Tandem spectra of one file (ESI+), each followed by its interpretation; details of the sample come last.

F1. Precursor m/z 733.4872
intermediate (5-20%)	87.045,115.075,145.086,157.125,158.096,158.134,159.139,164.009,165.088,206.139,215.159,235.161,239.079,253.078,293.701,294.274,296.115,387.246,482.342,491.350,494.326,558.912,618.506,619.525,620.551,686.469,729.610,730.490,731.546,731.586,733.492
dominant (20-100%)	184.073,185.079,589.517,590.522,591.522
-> Small ions: 159.139 C9H19O2+, 158.096 C11H12N+, 87.045 C4H7O2+. Formula: undetermined. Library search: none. It comes off at 10.8 min.

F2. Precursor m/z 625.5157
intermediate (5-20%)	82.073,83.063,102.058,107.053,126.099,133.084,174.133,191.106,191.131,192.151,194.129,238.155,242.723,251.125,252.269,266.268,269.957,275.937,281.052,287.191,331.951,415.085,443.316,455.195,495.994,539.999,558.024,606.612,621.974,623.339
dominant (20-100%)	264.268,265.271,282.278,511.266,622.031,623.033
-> Ion formula probably C36H69N2O6+. Much of the strong signal is not assigned to this ion. It comes off at 10.3 min.

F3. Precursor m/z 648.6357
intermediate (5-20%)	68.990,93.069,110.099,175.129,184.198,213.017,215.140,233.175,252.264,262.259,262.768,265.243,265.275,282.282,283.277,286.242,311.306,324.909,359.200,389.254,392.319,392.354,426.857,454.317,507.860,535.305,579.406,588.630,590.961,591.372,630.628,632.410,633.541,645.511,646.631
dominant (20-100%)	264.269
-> Neutral losses: H2O to 630.628. Formula candidates: C41H82N3O2+ 0.19. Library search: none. It comes off at 12.3 min.

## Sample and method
Study organism: Homo sapiens
MS platform: maXis
Preparation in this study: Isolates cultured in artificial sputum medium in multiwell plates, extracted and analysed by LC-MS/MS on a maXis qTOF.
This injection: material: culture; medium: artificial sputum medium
Title: CF Strains ASM Media
Repository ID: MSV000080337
